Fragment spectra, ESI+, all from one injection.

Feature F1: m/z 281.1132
{84.047, 14}
{84.082, 39} C5H10N+ (C8H7NO5 lost)
{86.097, 19} C5H12N+ (C8H5NO5 lost)
{91.055, 16} C7H7+ (C6H10N2O5 lost)
{110.072, 29}
{120.081, 100} C8H10N+ (C5H7NO5 lost)
{129.102, 37} C6H13N2O+ (C7H4O4 lost)
{136.077, 14} C8H10NO+ (C5H7NO4 lost)
{147.115, 12}
{156.077, 10}
{166.088, 19}
{172.076, 10} C11H10NO+ (C2H7NO4 lost)
{175.088, 22} C10H11N2O+ (C3H6O4 lost)
{200.070, 23}
Interpretation: Likely Asp-Phe, NC(CC(=O)O)C(=O)NC(Cc1ccccc1)C(=O)O or a close isomer (C13H16N2O5, [M+H]+). Class: Carboxylic acids and derivatives. Estimated probability 0.83. tR 3.1 min.
Chance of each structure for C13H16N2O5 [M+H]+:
- Asp-Phe, NC(CC(=O)O)C(=O)NC(Cc1ccccc1)C(=O)O 83%
- other 17%

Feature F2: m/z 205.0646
{58.998, 10}
{72.082, 8}
{84.082, 13} C5H10N+ (C2H3NO3S lost)
{84.960, 5}
{85.012, 100} C4H5S+ (C3H8N2O3 lost)
{86.992, 6}
{87.027, 5} C4H7S+ (C3H6N2O3 lost)
{102.038, 46} C4H8NS+ (C3H5NO3 lost)
{102.056, 19} C4H8NO2+ (C3H5NOS lost)
{104.033, 5}
{110.072, 8}
{112.112, 8}
{116.016, 19} C4H6NOS+ (C3H7NO2 lost)
{174.992, 5}
Interpretation: C7H13N2O3S+; most likely C7H12N2O3S as [M+H]+. No structure assigned. Class: Carboxylic acids and derivatives. This scan alone may not settle the call. Estimated probability 0.73. tR 0.5 min.
Chance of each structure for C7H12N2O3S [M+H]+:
- 2-[(2-methyl-1,3-thiazolidine-4-carbonyl)amino]acetic acid, CC1NC(C(=O)NCC(=O)O)CS1 22%
- C=CSCC(N)C(=O)NCC(=O)O (in silico) 4%
- other 74%

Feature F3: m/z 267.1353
{70.066, 22} C4H8N+ (C9H11NO4 lost)
{74.062, 18}
{84.045, 17} C4H6NO+ (C9H13NO3 lost)
{84.083, 53}
{110.073, 25}
{112.086, 10}
{120.081, 100} C8H10N+ (C5H9NO4 lost)
{129.103, 41} C6H13N2O+ (C7H6O3 lost)
{130.085, 9}
{132.081, 11} C9H10N+ (C4H9NO4 lost)
{136.077, 20} C8H10NO+ (C5H9NO3 lost)
{157.062, 9} C6H9N2O3+ (C7H10O lost)
{166.087, 19} C9H12NO2+ (C4H7NO2 lost)
{175.122, 13}
Interpretation: Tentative composition C13H19N2O4+. Estimated probability 0.54. tR 3.2 min.

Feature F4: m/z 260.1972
{84.046, 17}
{84.082, 100} C5H10N+ (C7H16N2O3 lost)
{85.087, 5}
{86.098, 40}
{110.071, 12} C5H8N3+ (C7H18O3 lost)
{129.103, 13} C6H13N2O+ (C6H13NO2 lost)
{130.051, 35} C5H8NO3+ (C7H18N2 lost)
{130.086, 14} C6H12NO2+ (C6H14N2O lost)
{132.102, 21} C6H14NO2+ (C6H12N2O lost)
{147.076, 19}
{147.114, 12} C6H15N2O2+ (C6H11NO lost)
{187.107, 5}
{197.164, 6}
{243.172, 8} C12H23N2O3+ (NH3 lost)
Interpretation: Likely H-Lys-Leu-OH, CC(C)CC(NC(=O)C(N)CCCCN)C(=O)O or a close isomer (C12H25N3O3, [M+H]+). Class: Carboxylic acids and derivatives. Estimated probability 0.74. tR 0.6 min.
Chance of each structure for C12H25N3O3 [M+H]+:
- Lysyl-Isoleucine, CCC(C)C(NC(=O)C(N)CCCCN)C(=O)O 9%
- isoleucyl-lysine, CCC(C)C(N)C(=O)NC(CCCCN)C(=O)O 5%
- H-Lys-Leu-OH, CC(C)CC(NC(=O)C(N)CCCCN)C(=O)O 5%
- 6-amino-2-(2-aminohexanoylamino)hexanoic acid, CCCCC(N)C(=O)NC(CCCCN)C(=O)O 3%
- other 78%

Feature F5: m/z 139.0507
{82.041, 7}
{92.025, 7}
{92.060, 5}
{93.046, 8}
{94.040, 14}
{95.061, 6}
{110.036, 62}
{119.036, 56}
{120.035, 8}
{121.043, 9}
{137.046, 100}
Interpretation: C6H7N2O2+; most likely C6H6N2O2 as [M+H]+. No structure assigned. Some main peaks are unassigned, so the spectrum may be mixed. tR 0.6 min.

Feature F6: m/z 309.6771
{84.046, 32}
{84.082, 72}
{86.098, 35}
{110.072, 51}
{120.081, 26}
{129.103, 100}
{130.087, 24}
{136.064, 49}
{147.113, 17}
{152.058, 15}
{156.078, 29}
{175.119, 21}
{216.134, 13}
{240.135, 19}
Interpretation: Small ions: 84.082 C5H10N+, 84.046 C4H6NO+. Possible markers: 84.082 (lysine or pipecolate immonium), 84.046 (glutamate or glutamine fragment). tR 3.2 min.

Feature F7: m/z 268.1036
{84.083, 4}
{86.097, 3}
{110.039, 3}
{120.082, 25} C8H10N+ (C2H4N4O4 lost)
{129.067, 3}
{129.101, 3}
{135.032, 8}
{136.064, 11} C7H8N2O+•
{152.057, 100} C5H6N5O+ (C5H8O3 lost)
{153.038, 7}
{153.061, 7}
{157.062, 6} C6H9N2O3+ (C4H5N3O lost)
Interpretation: Tentatively 2'-Deoxyguanosine, N=c1nc(O)c2ncn(C3CC(O)C(CO)O3)c2[nH]1 (C10H13N5O4, [M+H]+). Class: Purine nucleosides. Estimated probability 0.57. tR 1.3 min.
Chance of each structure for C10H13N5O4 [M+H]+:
- 2'-Deoxyguanosine, N=c1nc(O)c2ncn(C3CC(O)C(CO)O3)c2[nH]1 57%
- Nc1nc(=O)c2ncn(C3OC(CO)CC3O)c2[nH]1 4%
- other 39%

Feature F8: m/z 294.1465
{83.063, 19}
{84.045, 39} C4H6NO+
{84.082, 33} C5H10N+
{86.098, 23}
{110.072, 78} C5H8N3+ (C9H12O4 lost)
{112.051, 56} C4H6N3O+ (C10H14O3 lost)
{120.082, 100} C8H10N+ (C6H10N2O4 lost)
{129.104, 44}
{130.089, 14}
{135.031, 14} C7H5NO2+•
{152.058, 67} C7H8N2O2+•
{156.077, 15} C6H10N3O2+ (C8H10O2 lost)
{166.087, 28} C9H12NO2+ (C5H8N2O2 lost)
{276.136, 16} C14H18N3O3+ (H2O lost)
Interpretation: Likely Gln-Phe, NC(=O)CCC(N)C(=O)NC(Cc1ccccc1)C(=O)O or a close isomer (C14H19N3O4, [M+H]+). Class: Carboxylic acids and derivatives. Estimated probability 0.70. tR 3.1 min.
Chance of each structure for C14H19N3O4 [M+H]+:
- Gln-Phe, NC(=O)CCC(N)C(=O)NC(Cc1ccccc1)C(=O)O 70%
- other 30%

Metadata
Organism: Rattus norvegicus
Mass spectrometer: impact
Method: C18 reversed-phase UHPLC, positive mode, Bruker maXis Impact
Material: cecal content
